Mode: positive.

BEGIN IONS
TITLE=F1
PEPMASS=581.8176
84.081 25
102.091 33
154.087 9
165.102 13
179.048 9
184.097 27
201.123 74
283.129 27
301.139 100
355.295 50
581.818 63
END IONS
By mass alone: 154.087 C8H12NO2+, 84.081 C5H10N+. Commonly read as 84.081 (lysine or pipecolate immonium), though other structures fit. Formula: undetermined. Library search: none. RT 610 s.

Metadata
Species: Pseudoalteromonas
MS platform: impact II
Extract: Lyophilized
Strain: Cnat-2-18
Medium: agar
Dataset: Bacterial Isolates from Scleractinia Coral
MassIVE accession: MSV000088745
